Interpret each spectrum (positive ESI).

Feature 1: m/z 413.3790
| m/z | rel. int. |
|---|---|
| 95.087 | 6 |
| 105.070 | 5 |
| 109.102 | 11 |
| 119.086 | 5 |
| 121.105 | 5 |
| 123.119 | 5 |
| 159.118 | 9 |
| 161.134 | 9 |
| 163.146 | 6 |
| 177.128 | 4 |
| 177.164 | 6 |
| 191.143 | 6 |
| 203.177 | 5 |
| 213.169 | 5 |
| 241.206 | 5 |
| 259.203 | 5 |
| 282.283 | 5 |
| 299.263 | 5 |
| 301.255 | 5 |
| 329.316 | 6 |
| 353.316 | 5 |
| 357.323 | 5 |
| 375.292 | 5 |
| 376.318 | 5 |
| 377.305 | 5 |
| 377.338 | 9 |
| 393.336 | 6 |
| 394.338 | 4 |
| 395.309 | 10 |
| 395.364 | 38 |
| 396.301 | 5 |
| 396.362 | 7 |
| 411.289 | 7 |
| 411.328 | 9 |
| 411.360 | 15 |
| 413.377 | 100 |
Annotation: Best ion formula, uncertain: C29H49O+. tR 402 s.

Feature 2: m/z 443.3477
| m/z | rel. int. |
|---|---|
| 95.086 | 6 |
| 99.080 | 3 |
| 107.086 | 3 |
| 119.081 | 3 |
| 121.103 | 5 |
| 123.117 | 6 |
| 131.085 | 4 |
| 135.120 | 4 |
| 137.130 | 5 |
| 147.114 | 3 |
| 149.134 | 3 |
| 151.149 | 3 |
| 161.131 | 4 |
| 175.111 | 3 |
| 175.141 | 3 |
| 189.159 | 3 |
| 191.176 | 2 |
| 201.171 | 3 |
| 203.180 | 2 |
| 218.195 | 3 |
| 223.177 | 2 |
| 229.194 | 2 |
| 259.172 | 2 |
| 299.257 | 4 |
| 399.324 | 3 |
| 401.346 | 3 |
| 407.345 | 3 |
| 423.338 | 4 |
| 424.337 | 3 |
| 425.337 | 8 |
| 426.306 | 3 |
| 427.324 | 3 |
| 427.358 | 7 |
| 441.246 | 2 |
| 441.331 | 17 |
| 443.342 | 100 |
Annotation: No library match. No formula scored well. Mass differences fit H2O to 425.337. By mass alone: 151.149 C11H19+, 131.085 C10H11+, 119.081 C4H11N2O2+, 99.080 C6H11O+. tR 403 s.

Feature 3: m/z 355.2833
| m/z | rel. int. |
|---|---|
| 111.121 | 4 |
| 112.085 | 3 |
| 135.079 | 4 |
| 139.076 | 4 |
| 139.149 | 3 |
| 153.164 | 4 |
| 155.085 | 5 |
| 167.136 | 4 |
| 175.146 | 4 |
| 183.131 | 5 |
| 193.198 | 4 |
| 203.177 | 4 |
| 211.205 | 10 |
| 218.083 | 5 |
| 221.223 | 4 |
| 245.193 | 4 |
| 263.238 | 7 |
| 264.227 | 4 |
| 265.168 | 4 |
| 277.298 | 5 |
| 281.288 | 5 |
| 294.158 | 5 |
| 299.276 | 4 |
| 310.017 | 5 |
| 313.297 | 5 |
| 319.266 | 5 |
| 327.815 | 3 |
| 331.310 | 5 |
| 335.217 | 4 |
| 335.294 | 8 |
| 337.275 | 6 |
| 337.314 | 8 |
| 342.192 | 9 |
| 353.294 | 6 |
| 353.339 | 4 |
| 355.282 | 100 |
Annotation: Best ion formula, uncertain: C21H39O4+. tR 404 s.

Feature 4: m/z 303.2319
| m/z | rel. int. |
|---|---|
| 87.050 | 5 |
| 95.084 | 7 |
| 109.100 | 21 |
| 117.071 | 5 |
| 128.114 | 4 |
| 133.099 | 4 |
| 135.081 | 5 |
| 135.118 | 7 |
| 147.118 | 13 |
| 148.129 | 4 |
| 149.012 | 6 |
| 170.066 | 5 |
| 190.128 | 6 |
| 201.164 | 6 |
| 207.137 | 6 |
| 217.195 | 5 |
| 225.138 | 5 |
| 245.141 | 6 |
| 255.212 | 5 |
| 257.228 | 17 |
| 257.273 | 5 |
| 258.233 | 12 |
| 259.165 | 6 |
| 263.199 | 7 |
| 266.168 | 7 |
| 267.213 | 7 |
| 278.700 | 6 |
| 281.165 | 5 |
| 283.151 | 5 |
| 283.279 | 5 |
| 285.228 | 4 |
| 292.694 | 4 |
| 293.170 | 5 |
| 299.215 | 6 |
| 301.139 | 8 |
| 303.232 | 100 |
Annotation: Best ion formula, uncertain: C20H31O2+. tR 405 s.

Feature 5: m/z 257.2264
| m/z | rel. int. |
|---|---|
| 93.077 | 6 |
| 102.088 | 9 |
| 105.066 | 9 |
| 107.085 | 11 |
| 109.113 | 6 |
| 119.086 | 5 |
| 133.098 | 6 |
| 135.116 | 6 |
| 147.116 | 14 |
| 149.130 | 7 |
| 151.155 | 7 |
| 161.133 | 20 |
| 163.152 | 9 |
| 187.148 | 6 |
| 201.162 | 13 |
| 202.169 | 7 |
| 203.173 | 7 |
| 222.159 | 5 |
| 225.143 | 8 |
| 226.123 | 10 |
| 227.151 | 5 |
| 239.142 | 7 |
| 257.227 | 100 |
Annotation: Ion formula C19H29+; adduct and structure open. A better scan would help confirm this. tR 405 s.

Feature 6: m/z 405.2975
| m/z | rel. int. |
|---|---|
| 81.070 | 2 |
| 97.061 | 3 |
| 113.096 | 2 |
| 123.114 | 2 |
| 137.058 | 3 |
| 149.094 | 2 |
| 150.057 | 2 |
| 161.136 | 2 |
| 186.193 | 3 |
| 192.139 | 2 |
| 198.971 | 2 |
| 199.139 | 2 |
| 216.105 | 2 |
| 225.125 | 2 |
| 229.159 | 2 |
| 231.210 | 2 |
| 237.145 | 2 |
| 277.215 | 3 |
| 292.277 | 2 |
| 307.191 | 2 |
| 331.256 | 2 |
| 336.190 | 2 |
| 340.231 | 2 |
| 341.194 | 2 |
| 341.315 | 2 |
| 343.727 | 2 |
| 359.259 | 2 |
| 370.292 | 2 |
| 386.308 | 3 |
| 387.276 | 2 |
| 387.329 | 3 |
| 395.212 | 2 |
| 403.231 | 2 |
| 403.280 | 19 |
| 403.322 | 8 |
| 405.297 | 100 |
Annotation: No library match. No formula scored well. By mass alone: 113.096 C7H13O+, 81.070 C6H9+. tR 406 s.

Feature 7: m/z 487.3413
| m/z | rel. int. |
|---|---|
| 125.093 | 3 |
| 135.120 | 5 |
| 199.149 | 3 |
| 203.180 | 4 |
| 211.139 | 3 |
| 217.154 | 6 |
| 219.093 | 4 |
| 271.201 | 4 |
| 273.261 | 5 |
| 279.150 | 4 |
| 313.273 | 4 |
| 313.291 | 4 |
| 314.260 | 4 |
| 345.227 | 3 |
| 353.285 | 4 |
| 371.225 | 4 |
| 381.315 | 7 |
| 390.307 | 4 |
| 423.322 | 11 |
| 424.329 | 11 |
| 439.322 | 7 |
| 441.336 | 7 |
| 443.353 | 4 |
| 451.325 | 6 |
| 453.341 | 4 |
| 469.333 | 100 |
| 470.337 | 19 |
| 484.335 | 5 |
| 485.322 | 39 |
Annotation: Ion formula C30H47O5+; adduct and structure open. A better scan would help confirm this. tR 406 s.

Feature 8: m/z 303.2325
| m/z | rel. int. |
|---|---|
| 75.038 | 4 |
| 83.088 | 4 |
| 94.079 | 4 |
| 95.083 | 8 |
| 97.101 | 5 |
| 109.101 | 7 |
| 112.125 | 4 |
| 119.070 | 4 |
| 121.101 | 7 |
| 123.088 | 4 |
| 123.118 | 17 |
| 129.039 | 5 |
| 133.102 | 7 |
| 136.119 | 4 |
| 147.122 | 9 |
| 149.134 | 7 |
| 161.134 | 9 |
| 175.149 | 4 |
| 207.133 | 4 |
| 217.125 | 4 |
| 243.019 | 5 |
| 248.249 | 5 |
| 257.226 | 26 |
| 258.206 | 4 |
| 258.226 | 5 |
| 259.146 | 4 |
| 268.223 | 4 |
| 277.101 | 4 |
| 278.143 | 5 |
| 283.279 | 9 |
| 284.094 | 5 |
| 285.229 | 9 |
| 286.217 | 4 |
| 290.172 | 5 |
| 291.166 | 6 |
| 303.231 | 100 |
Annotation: Ion formula C20H31O2+; adduct and structure open. tR 406 s.

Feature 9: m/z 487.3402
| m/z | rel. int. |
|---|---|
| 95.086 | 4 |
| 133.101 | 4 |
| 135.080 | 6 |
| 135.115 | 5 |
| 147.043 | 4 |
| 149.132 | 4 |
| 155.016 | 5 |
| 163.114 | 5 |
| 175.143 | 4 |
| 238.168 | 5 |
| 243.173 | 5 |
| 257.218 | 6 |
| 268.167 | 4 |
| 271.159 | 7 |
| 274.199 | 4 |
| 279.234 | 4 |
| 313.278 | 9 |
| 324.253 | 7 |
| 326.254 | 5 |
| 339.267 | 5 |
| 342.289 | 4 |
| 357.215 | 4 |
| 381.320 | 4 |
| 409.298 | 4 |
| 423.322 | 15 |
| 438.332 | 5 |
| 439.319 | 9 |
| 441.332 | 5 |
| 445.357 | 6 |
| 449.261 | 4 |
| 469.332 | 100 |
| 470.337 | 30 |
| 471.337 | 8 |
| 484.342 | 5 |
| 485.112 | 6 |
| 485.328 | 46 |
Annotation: Best ion formula, uncertain: C30H47O5+. A better scan would help confirm this. tR 407 s.
Annotated peaks: 133.101 C10H13+; 135.080 C9H11O+; 339.267 C24H35O+; 439.319 C29H43O3+ loss of CH4O2; 469.332 C30H45O4+ loss of H2O
Chance of each structure for C30H46O5 [M+H]+: Quillaic acid, CC1(C)CCC2(C(=O)O)C(O)CC3(C)C(=CCC4C5(C)CCC(O)C(C)(C=O)C5CCC43C)C2C1 (0.08); actinidic acid, C=C1CCC2(C(=O)O)CCC3(C)C(=CCC4C5(C)CC(O)C(O)C(C)(CO)C5CCC43C)C2C1C (0.06); 2-Oxopomolic acid, CC1CCC2(C(=O)O)CCC3(C)C(=CCC4C5(C)CC(=O)C(O)C(C)(C)C5CCC43C)C2C1(C)O (0.04); not listed (0.82)

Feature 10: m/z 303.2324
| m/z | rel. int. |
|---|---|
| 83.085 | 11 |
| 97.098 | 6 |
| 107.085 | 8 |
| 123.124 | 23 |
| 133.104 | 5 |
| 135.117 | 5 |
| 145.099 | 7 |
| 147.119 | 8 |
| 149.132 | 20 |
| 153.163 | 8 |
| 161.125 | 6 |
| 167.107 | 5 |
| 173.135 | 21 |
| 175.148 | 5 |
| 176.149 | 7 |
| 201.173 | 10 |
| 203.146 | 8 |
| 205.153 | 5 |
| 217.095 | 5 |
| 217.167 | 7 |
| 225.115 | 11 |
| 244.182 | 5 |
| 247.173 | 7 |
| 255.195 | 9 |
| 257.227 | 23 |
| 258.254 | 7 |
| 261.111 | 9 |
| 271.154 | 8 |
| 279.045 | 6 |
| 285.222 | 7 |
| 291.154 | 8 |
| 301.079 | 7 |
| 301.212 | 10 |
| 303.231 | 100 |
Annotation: Ion formula C20H31O2+; adduct and structure open. tR 407 s.

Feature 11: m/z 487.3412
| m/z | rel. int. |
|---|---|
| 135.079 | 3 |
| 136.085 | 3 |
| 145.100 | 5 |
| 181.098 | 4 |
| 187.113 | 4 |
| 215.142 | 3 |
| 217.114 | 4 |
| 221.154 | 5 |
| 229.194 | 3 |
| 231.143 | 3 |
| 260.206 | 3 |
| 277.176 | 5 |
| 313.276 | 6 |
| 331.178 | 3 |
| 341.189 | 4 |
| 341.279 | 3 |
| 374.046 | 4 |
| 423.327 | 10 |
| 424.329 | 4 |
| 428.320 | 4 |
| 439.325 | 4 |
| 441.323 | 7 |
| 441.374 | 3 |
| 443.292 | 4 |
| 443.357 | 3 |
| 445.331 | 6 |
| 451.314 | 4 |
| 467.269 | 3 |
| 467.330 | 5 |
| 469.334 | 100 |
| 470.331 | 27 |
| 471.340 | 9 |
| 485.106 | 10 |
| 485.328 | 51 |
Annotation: Ion formula C30H47O5+; adduct and structure open. A better scan would help confirm this. tR 408 s.

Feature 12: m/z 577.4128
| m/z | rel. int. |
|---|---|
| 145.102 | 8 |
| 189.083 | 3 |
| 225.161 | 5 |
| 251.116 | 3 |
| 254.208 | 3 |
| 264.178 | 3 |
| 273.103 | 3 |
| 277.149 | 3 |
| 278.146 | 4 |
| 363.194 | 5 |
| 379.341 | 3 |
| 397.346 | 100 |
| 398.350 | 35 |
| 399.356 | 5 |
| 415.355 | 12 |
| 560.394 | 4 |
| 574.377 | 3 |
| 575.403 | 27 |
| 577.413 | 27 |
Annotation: Best ion formula, uncertain: C34H57O7+. A better scan would help confirm this. tR 408 s.
Annotated peaks: 145.102 C11H13+; 397.346 C28H45O+; 415.355 C28H47O2+; 577.413 C34H57O7+ precursor
Chance of each structure for C34H56O7 [M+H]+: CC1CCC2(CC3CC4C5CCC6CC(OC7OC(CO)C(O)C(O)C7O)CCC6(C)C5CCC4(C)C3C2C)OC1 (0.10); CC(C)C(C)CCC(C)C1CCC2C3CC=C4CC(OC5OC(CO)C(O)C(O)C5O)CCC4(C)C3C(=O)CC12C (0.09); not listed (0.81)

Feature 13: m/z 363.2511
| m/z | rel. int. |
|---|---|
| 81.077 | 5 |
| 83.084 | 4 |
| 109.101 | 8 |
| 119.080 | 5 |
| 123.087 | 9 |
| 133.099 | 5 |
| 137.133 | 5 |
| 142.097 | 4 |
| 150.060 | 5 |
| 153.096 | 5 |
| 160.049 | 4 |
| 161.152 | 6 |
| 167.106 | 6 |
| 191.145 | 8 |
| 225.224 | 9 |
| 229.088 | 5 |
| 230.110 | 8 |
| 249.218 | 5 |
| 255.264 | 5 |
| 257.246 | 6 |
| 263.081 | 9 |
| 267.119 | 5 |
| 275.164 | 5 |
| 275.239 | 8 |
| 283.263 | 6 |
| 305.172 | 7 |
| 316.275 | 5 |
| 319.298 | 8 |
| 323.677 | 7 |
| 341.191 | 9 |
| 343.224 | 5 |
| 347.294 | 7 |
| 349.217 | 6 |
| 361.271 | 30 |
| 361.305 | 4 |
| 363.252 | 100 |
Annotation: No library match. No formula scored well. By mass alone: 142.097 C6H12N3O+, 137.133 C10H17+, 109.101 C8H13+. tR 408 s.

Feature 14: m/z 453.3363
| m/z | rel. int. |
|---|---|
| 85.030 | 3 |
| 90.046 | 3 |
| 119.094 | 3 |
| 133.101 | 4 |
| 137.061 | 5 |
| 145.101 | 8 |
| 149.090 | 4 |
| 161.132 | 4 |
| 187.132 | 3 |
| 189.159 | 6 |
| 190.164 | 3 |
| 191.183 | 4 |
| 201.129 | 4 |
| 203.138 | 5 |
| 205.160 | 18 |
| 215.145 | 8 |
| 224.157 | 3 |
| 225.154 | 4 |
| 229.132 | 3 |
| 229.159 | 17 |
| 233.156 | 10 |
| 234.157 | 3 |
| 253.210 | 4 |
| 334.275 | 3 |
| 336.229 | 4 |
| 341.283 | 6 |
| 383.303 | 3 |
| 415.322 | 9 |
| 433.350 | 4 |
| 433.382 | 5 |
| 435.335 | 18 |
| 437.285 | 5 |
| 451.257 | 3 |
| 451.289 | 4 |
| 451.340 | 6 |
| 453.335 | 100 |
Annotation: Best ion formula, uncertain: C30H45O3+. tR 409 s.

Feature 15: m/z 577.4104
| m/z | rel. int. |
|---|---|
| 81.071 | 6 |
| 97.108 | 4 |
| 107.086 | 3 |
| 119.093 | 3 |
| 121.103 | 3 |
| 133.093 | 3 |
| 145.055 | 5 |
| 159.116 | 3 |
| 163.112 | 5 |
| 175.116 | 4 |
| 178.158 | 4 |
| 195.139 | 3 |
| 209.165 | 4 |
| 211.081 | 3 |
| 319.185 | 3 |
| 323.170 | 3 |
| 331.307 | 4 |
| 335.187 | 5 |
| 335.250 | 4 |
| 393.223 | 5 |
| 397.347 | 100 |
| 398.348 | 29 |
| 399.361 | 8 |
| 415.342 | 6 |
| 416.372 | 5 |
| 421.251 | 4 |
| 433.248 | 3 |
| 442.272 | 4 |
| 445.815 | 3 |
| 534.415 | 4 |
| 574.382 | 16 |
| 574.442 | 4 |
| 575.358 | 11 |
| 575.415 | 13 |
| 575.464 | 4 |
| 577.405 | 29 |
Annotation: Best ion formula, uncertain: C34H57O7+. Likely class: Steroids and steroid derivatives. tR 409 s.
Annotated peaks: 163.112 C11H15O+; 397.347 C28H45O+; 399.361 C28H47O+; 415.342 C24H47O5+; 577.405 C34H57O7+ precursor
Chance of each structure for C34H56O7 [M+H]+: CC1CCC2(CC3CC4C5CCC6CC(OC7OC(CO)C(O)C(O)C7O)CCC6(C)C5CCC4(C)C3C2C)OC1 (0.15); CC(C)C(C)CCC(C)C1CCC2C3CC=C4CC(OC5OC(CO)C(O)C(O)C5O)CCC4(C)C3C(=O)CC12C (0.10); CC(=O)OCC12CCC3C(CC(OC(C)=O)C4(O)CC(OC(C)=O)CCC34C)C1CCC2C(C)CCC(C)C(C)C (0.05); not listed (0.70)

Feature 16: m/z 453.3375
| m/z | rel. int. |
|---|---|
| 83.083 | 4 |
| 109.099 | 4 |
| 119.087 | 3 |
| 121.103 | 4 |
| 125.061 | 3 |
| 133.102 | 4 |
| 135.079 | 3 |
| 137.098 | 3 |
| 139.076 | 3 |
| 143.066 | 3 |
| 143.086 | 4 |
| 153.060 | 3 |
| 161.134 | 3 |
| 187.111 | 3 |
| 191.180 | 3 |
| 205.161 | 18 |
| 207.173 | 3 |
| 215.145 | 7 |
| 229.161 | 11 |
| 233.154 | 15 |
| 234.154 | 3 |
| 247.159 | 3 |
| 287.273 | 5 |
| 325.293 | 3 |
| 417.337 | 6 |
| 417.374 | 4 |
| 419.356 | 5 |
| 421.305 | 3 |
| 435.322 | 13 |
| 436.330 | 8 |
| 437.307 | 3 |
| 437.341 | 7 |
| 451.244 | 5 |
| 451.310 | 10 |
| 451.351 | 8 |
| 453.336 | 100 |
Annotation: Ion formula C30H45O3+; adduct and structure open. A better scan would help confirm this. tR 410 s.
